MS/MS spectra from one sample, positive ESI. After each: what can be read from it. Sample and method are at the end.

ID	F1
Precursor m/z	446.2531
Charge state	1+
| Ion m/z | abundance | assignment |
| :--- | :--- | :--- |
| 281.137 | 2 |  |
| 271.206 | 2 |  |
| 147.117 | 3 |  |
| 135.080 | 33 | C9H11O+ |
| 129.054 | 2 |  |
| 120.089 | 3 |  |
| 119.086 | 100 | C9H11+ |
| 107.085 | 12 | C8H11+ |
| 69.034 | 3 |  |
END
Ion C25H36NO6+, likely [M+NH4]+ of C25H32O6; structure open. Confidence 0.88. RT = 335 s.
Ranked candidates for C25H32O6 [M+NH4]+: 0.13 Cc1ccc(C2OC(C(O)CO)C3OC(c4ccc(C)c(C)c4)OC(C)C3O2)cc1C | 0.09 Cc1ccc(C2OC3COC(c4ccc(C(C)C)cc4)OC3C(C(O)CO)O2)cc1C | 0.05 Cc1ccc(C2OCC3OC(c4ccc(C(C)C)cc4)OC(C(O)CO)C3O2)cc1C | 0.73 not listed

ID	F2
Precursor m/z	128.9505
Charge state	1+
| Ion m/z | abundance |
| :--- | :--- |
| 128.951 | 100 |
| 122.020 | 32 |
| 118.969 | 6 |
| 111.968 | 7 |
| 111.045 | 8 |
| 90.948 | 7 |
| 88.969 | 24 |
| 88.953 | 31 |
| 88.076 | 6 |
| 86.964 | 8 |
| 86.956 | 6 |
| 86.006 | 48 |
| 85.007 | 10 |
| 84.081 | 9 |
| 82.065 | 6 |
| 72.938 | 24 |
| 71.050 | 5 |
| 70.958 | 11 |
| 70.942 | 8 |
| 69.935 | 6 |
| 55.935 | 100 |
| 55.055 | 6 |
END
Reads as inorganic or metal-containing ion. Confidence 0.80. RT = 341 s

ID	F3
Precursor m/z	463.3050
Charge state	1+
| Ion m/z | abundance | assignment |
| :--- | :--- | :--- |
| 289.216 | 26 | C19H29O2+ |
| 273.222 | 3 |  |
| 272.210 | 11 |  |
| 271.205 | 100 | C19H27O+ |
| 254.199 | 4 |  |
| 253.195 | 46 | C19H25+ |
| 199.149 | 2 |  |
| 173.132 | 4 | C13H17+ |
| 161.132 | 2 |  |
| 159.117 | 7 | C12H15+ |
| 157.101 | 3 |  |
| 147.117 | 11 | C11H15+ |
| 145.101 | 10 | C11H13+ |
| 121.101 | 4 | C9H13+ |
| 109.101 | 2 |  |
| 107.086 | 3 |  |
| 99.044 | 4 |  |
| 95.086 | 4 |  |
| 81.070 | 3 |  |
END
Ion C27H43O6+, likely [M+H]+ of C27H42O6; structure open. Confidence 0.84. RT = 344 s

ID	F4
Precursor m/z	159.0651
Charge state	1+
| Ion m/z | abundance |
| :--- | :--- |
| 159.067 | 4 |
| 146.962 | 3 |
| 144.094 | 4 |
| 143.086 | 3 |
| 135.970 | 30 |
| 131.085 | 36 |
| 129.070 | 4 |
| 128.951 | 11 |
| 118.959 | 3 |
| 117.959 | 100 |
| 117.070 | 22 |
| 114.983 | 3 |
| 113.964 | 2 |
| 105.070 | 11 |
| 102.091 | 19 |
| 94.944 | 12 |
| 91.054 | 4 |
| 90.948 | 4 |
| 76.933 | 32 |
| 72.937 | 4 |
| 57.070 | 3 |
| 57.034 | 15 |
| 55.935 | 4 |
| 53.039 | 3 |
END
Reads as inorganic or metal-containing ion. A better scan would help confirm this. Confidence 0.78. RT = 337 s

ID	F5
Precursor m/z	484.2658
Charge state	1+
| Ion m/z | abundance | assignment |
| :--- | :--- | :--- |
| 379.225 | 14 | C18H36O6P+ |
| 312.253 | 5 | C18H34NO3+ |
| 300.262 | 12 |  |
| 299.257 | 100 | C18H35O3+ |
| 161.132 | 3 |  |
| 155.010 | 34 | C3H8O5P+ |
| 147.116 | 3 |  |
| 137.096 | 4 | C9H13O+ |
| 131.086 | 3 |  |
| 121.101 | 4 | C9H13+ |
| 119.086 | 4 |  |
| 109.101 | 6 | C8H13+ |
| 106.050 | 32 | C3H8NO3+ |
| 98.983 | 3 |  |
| 95.086 | 21 | C7H11+ |
| 88.039 | 57 | C3H6NO2+ |
| 86.096 | 3 |  |
| 83.086 | 6 | C6H11+ |
| 81.070 | 14 | C6H9+ |
| 71.086 | 7 | C5H11+ |
| 69.070 | 6 | C5H9+ |
| 67.055 | 6 | C5H7+ |
| 62.986 | 3 |  |
| 60.045 | 6 | C2H6NO+ |
| 57.070 | 15 | C4H9+ |
END
Tentatively the lipid LPS 15:0 (C21H42NO9P, [M+H]+). Confidence 0.63. RT = 344 s

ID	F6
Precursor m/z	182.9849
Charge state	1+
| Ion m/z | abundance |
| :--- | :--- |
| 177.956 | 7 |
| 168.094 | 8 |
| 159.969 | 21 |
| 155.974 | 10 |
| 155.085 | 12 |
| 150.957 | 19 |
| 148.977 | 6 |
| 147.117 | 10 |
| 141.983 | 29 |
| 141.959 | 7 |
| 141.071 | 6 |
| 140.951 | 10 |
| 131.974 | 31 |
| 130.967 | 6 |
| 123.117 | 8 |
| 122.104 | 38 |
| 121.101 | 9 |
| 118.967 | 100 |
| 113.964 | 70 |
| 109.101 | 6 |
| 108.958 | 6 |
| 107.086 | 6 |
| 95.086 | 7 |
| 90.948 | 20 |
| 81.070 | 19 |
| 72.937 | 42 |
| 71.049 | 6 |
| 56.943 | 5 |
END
Reads as inorganic or metal-containing ion. Confidence 0.80. RT = 344 s

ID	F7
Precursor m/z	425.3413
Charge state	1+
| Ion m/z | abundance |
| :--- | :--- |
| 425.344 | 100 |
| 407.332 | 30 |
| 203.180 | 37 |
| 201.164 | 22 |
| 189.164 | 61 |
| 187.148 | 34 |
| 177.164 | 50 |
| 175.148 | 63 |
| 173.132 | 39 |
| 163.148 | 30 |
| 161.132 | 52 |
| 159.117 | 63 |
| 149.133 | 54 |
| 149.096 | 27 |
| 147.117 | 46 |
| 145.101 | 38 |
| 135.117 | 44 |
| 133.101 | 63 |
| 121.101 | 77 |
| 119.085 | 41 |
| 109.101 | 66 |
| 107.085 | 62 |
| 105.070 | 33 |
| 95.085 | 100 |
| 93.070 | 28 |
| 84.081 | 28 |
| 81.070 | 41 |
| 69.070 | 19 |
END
Precursor loses H2O to 407.332. Low-mass fragments fit 173.132 C13H17+, 163.148 C12H19+, 161.132 C12H17+, 159.117 C12H15+, 149.133 C11H17+, 149.096 C10H13O+, 147.117 C11H15+, 145.101 C11H13+, 135.117 C10H15+, 133.101 C10H13+, 121.101 C9H13+, 119.085 C9H11+, 109.101 C8H13+, 107.085 C8H11+, 105.070 C8H9+, 95.085 C7H11+, 93.070 C7H9+, 84.081 C5H10N+, 81.070 C6H9+, 69.070 C5H9+. Possible markers: 84.081 (lysine or pipecolate immonium). No formula scored well. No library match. RT = 347 s

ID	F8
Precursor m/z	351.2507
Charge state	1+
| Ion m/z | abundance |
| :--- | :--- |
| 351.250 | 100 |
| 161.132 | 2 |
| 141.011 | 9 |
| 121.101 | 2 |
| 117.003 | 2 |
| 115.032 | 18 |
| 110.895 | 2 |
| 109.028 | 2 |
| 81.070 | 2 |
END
Low-mass fragments fit 121.101 C9H13+, 109.028 C6H5O2+, 81.070 C6H9+. No formula scored well. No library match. RT = 338 s

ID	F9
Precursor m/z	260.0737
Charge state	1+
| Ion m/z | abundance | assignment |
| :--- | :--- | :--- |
| 260.074 | 76 | C14H14NO2S+ precursor |
| 246.054 | 7 |  |
| 245.050 | 100 | C13H11NO2S+• |
| 230.027 | 4 |  |
| 228.048 | 4 | C13H10NOS+ (loss of CH4O) |
| 225.132 | 16 |  |
| 216.128 | 4 |  |
| 216.048 | 2 |  |
| 203.040 | 3 |  |
| 147.117 | 2 |  |
| 109.102 | 2 |  |
| 95.086 | 3 |  |
| 93.070 | 3 |  |
| 81.071 | 2 |  |
END
Best ion formula, uncertain: C14H14NO2S+. Confidence 0.53. RT = 343 s

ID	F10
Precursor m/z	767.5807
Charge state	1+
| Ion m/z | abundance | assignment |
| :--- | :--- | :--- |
| 358.282 | 12 |  |
| 357.279 | 100 | C24H37O2+ |
| 339.268 | 13 | C24H35O+ |
| 321.257 | 7 | C24H33+ |
| 275.200 | 5 | C18H27O2+ |
| 261.184 | 5 | C17H25O2+ |
| 247.169 | 6 | C16H23O2+ |
| 243.210 | 6 | C18H27+ |
| 229.195 | 4 | C17H25+ |
| 221.154 | 5 | C14H21O2+ |
| 215.179 | 8 | C16H23+ |
| 203.179 | 3 |  |
| 201.164 | 4 |  |
| 195.138 | 7 | C12H19O2+ |
| 189.164 | 5 | C14H21+ |
| 175.148 | 5 | C13H19+ |
| 163.148 | 3 |  |
| 161.132 | 6 | C12H17+ |
| 149.132 | 7 | C11H17+ |
| 147.117 | 5 | C11H15+ |
| 135.117 | 7 | C10H15+ |
| 133.101 | 4 |  |
| 121.101 | 4 | C9H13+ |
| 119.085 | 3 |  |
| 109.101 | 5 | C8H13+ |
| 107.086 | 5 | C8H11+ |
| 95.086 | 6 | C7H11+ |
| 81.070 | 6 | C6H9+ |
END
[M+H]+ of C48H78O7; a weak lead is CC(CCC(=O)OC1CCC2(C)C(CCC3C2CC(O)C2(C)C(C(C)CCC(=O)O)CCC32)C1)C1CCC2C3CCC4CC(O)CCC4(C)C3CC(O)C12C or something close to it. Likely class: Steroids and steroid derivatives. Confidence 0.51. RT = 347 s

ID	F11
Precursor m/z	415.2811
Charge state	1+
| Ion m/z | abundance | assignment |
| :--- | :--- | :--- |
| 415.282 | 100 | C24H40NaO4+ precursor |
| 120.089 | 3 |  |
| 119.086 | 79 | C9H11+ |
END
Ion C24H40NaO4+, likely [M+Na]+ of C24H40O4; structure open. Confidence 0.81. RT = 347 s.
Ranked candidates for C24H40O4 [M+Na]+: 0.10 Deoxycholic acid, CC(CCC(=O)O)C1CCC2C3CCC4CC(O)CCC4(C)C3CC(O)C12C | 0.05 CCCCC(C)CC(O)C=CC1C(O)CC2C=C(CCCCC(=O)OC)CC21 | 0.05 Hyodeoxycholic acid, CC(CCC(=O)O)C1CCC2C3CC(O)C4CC(O)CCC4(C)C3CCC12C | 0.03 ChenoDeoxyCholic acid, CC(CCC(=O)O)C1CCC2C3C(O)CC4CC(O)CCC4(C)C3CCC12C | 0.03 COC(=O)CC(C)C1CCC2C3C(O)CC4CC(O)CCC4(C)C3CCC12C | 0.74 not listed

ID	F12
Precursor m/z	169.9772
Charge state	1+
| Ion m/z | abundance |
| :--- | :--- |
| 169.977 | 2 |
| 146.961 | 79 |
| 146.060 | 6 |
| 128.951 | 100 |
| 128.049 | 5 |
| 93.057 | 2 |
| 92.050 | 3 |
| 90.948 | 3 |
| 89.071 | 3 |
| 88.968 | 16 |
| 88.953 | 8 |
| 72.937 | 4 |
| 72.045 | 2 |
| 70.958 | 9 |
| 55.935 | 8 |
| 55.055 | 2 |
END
Reads as inorganic or metal-containing ion. Confidence 0.80. RT = 339 s

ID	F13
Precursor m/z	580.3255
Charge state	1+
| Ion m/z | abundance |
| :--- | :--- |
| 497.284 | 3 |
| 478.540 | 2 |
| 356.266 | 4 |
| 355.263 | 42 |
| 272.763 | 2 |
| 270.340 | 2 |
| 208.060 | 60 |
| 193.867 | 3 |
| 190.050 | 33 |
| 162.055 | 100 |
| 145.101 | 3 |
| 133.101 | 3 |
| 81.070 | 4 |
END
Candidate ion formulas, none certain: C34H46NO7+, score 0.67. If C34H46NO7+: fragments: 355.263 C24H35O2+, 208.060 C10H10NO4+, 190.050 C10H8NO3+, 162.055 C9H8NO2+, 81.070 C6H9+. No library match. RT = 337 s

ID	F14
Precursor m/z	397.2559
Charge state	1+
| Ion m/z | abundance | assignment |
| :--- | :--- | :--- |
| 397.257 | 100 | C22H37O6+ precursor |
| 379.308 | 4 |  |
| 253.194 | 13 | C19H25+ |
| 175.148 | 5 | C13H19+ |
| 173.133 | 5 | C13H17+ |
| 161.132 | 4 | C12H17+ |
| 159.117 | 3 | C12H15+ |
| 158.005 | 2 |  |
| 149.133 | 4 | C11H17+ |
| 145.101 | 3 | C11H13+ |
| 135.116 | 3 | C10H15+ |
| 131.086 | 3 | C10H11+ |
| 121.101 | 4 | C9H13+ |
| 119.085 | 59 | C9H11+ |
| 109.101 | 6 | C8H13+ |
| 107.085 | 3 | C8H11+ |
| 105.069 | 2 | C8H9+ |
| 95.085 | 11 | C7H11+ |
| 93.070 | 3 | C7H9+ |
| 77.000 | 2 |  |
| 69.070 | 5 | C5H9+ |
| 67.054 | 3 | C5H7+ |
END
Best ion formula, uncertain: C22H37O6+. A better scan would help confirm this. Confidence 0.54. RT = 338 s

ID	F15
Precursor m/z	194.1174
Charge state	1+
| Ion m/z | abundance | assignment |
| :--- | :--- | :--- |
| 194.117 | 100 | C11H16NO2+ precursor |
| 167.070 | 5 |  |
| 149.133 | 1 |  |
| 149.059 | 4 | C9H9O2+ (loss of C2H7N) |
| 148.977 | 5 |  |
| 136.048 | 1 |  |
| 135.117 | 2 |  |
| 135.044 | 61 | C8H7O2+ (loss of C3H9N) |
| 133.101 | 1 |  |
| 130.989 | 7 |  |
| 129.979 | 7 |  |
| 119.086 | 2 |  |
| 112.978 | 9 |  |
| 112.967 | 4 |  |
| 111.968 | 16 |  |
| 107.086 | 4 | C8H11+ (loss of C3H5NO2) |
| 107.049 | 4 | C7H7O+ (loss of C4H9NO) |
| 105.070 | 1 |  |
| 95.085 | 4 | C7H11+ (loss of C4H5NO2) |
| 95.049 | 2 |  |
| 93.070 | 5 | C7H9+ |
| 81.070 | 4 | C6H9+ |
| 79.054 | 2 |  |
| 71.952 | 14 |  |
| 70.942 | 2 |  |
| 67.054 | 5 | C5H7+ |
| 58.066 | 19 | C3H8N+ |
| 57.070 | 1 |  |
END
Ion C11H16NO2+, likely [M]+ of C11H16NO2; structure open. Confidence 0.78. RT = 339 s.
Ranked candidates for C11H16NO2 [M]+: 0.48 (4-carboxyphenyl)methyl-trimethylazanium, C[N+](C)(C)Cc1ccc(C(=O)O)cc1 | 0.03 (3-carboxyphenyl)methyl-trimethylazanium, C[N+](C)(C)Cc1cccc(C(=O)O)c1 | 0.49 not listed

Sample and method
Source: Mus musculus
Instrument: Q Exactive
Study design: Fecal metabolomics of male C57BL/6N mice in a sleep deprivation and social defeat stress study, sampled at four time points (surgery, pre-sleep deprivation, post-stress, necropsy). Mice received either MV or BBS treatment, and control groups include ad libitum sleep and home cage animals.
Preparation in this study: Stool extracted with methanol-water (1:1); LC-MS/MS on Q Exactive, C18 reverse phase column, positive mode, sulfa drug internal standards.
This injection: sleep: sleep deprivation; time: surgery; method: C18 reverse phase, positive mode, Q Exactive; strain: C57BL/6N; material: stool; treatment: BBS (control); latitude and longitude as deposited: 42.06 N, 87.67 W; extract: methanol-water (1:1)
Project: ONR Primary - Stool
